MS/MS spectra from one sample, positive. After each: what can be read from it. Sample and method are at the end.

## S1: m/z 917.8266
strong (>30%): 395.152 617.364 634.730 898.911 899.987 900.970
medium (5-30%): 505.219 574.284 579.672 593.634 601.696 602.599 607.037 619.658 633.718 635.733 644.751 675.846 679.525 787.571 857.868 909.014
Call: Best ion formula, uncertain: C57H109N2O6+. This scan alone may not settle the call. Much of the strong signal is not assigned to this ion. RT = 28.2 min

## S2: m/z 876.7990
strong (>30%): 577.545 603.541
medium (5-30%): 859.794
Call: Best ion formula, uncertain: C55H106NO6+. Class: Glycerolipids. RT = 28.3 min

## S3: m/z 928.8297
strong (>30%): 601.576 [C37H77O5+] 629.621 [C43H81O2+] 631.591 [C41H77NO3+•] 911.838
medium (5-30%): 603.587 893.867
weak (<5%): 605.606 606.626 607.644 627.669
Call: Best ion formula, uncertain: C59H110NO6+. This scan alone may not settle the call. RT = 28.3 min

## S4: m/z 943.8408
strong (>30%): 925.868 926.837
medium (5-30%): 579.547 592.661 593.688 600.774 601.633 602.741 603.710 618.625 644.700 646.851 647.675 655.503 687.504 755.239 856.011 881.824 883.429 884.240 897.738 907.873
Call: Best ion formula, uncertain: C59H111N2O6+. This ion alone may not settle the call. RT = 28.3 min

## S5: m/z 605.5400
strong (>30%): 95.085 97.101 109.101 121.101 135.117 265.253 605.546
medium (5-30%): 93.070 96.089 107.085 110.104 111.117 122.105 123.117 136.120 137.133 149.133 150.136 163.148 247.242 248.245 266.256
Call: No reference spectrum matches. Candidate ion formulas, none certain: C41H69N2O+ 0.20. Small ions: 163.148 C12H19+, 149.133 C11H17+, 137.133 C10H17+, 135.117 C10H15+, 123.117 C9H15+, 121.101 C9H13+, 111.117 C8H15+, 109.101 C8H13+, 107.085 C8H11+, 97.101 C7H13+, 95.085 C7H11+, 93.070 C7H9+. RT = 28.3 min

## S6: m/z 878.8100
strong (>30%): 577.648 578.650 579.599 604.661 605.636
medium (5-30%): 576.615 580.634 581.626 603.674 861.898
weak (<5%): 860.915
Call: Best ion formula, uncertain: C55H106NO6+. What was isolated is the M+2 isotope of that ion. RT = 28.3 min

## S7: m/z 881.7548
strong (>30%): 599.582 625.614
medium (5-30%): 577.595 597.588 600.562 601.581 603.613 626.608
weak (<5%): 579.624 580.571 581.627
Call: The ion is C55H102NaO6+. This scan alone may not settle the call. RT = 28.3 min

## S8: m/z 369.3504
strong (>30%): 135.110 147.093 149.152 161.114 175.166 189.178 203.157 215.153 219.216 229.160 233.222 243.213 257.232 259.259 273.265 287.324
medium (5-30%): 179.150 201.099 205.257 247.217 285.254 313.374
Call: The ion is C27H45+. This scan alone may not settle the call. Much of the strong signal is not assigned to this ion. RT = 28.4 min

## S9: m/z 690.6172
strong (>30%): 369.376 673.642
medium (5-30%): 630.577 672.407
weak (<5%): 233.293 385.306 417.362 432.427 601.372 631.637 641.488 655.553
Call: Best ion formula, uncertain: C47H80NO2+. This scan alone may not settle the call. RT = 28.4 min

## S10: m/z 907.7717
strong (>30%): 623.561 625.573 627.573 [C42H75O3+]
medium (5-30%): 599.570 601.579 603.602 605.594 624.584 [C43H76O2+•] 626.560 628.577 651.688
Call: The ion is C57H104NaO6+. Class: Glycerolipids. This scan alone may not settle the call. RT = 28.4 min

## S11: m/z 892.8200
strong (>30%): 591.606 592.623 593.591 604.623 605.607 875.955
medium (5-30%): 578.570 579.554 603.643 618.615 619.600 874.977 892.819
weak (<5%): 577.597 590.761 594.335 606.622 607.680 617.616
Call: Best ion formula, uncertain: C56H108NO6+. What was isolated is the M+2 isotope of that ion. RT = 28.5 min

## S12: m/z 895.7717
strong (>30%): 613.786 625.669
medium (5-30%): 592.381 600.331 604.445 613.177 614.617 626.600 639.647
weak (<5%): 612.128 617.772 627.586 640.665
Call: The ion is C56H104NaO6+. This scan alone may not settle the call. RT = 28.5 min

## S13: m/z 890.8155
strong (>30%): 591.607 [C40H79O2+] 603.609 [C41H79O2+]
medium (5-30%): 577.586 617.631 873.926
weak (<5%): 589.698 593.613 605.608
Call: Best ion formula, uncertain: C56H108NO6+. RT = 28.6 min

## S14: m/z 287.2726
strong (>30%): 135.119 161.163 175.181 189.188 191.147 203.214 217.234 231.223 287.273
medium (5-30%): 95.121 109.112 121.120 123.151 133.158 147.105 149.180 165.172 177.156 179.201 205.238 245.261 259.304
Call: The ion is C21H35+. This scan alone may not settle the call. Much of the strong signal is not assigned to this ion. RT = 28.6 min

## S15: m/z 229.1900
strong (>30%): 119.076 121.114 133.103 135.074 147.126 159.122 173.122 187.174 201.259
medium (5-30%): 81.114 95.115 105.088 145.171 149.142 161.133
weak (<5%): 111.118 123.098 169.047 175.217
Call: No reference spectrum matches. No formula scored well. Small ions: 145.171 C8H21N2+. RT = 28.6 min

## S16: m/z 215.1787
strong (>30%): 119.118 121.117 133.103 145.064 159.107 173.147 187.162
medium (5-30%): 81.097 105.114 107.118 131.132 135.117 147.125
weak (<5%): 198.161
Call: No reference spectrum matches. No formula scored well. Small ions: 135.117 C10H15+. RT = 28.6 min

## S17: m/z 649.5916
strong (>30%): 649.592 [precursor]
medium (5-30%): 95.085 [C7H11+] 109.101 [C8H13+] 121.101 [C9H13+] 123.117 [C9H15+] 135.117 [C10H15+] 149.133 [C11H17+] 301.289 [C22H37+] 319.263 [C21H35O2+] 321.279 [C21H37O2+] 327.305 [C24H39+] 333.279 [C22H37O2+] 341.320 [C25H41+] 347.294 [C23H39O2+] 361.310 [C24H41O2+] 373.310 [C25H41O2+] 387.326 [C26H43O2+] 441.373 [C30H49O2+]
weak (<5%): 163.148 [C12H19+] 189.164 [C14H21+] 313.289 [C23H37+] 415.357 [C28H47O2+]
Call: Tentatively the lipid CE 18:2 (C45H76O2, [M+H]+). RT = 28.6 min

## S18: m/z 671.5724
strong (>30%): 303.229 [C18H32NaO2+] 671.574 [precursor]
medium (5-30%): 304.233 369.352 [C27H45+]
weak (<5%): 109.101 135.117 147.117 [C11H15+] 149.132 161.132 [C12H17+] 175.148 370.355
Call: Tentatively the lipid CE 18:2 (C45H76O2, [M+Na]+). RT = 28.7 min

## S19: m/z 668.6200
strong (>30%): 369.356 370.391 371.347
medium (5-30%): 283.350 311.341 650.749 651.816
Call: Best ion formula, uncertain: C41H82NO5+. This scan alone may not settle the call. RT = 28.7 min

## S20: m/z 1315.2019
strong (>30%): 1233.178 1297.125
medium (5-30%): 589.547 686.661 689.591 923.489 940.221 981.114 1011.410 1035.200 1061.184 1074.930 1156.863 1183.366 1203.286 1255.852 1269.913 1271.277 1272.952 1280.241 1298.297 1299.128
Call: The ion is C90H156NO4+. This ion alone may not settle the call. RT = 28.7 min

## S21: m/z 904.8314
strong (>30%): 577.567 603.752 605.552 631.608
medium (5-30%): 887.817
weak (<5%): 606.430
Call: C57H110NO6+; most likely C57H106O6 as [M+NH4]+. No structure assigned. RT = 28.7 min

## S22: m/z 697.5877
strong (>30%): 329.245 [C20H34NaO2+] 697.589 [precursor]
medium (5-30%): 147.117 [C11H15+] 161.133 [C12H17+] 330.249 369.352 [C27H45+]
weak (<5%): 95.085 109.101 135.117 149.133 175.148 370.355
Call: C47H78NaO2+; most likely C47H78O2 as [M+Na]+. No structure assigned. Class: Steroids and steroid derivatives. RT = 28.7 min

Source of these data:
Sample origin: Homo sapiens
MS platform: LTQ Velos ETD
Preparation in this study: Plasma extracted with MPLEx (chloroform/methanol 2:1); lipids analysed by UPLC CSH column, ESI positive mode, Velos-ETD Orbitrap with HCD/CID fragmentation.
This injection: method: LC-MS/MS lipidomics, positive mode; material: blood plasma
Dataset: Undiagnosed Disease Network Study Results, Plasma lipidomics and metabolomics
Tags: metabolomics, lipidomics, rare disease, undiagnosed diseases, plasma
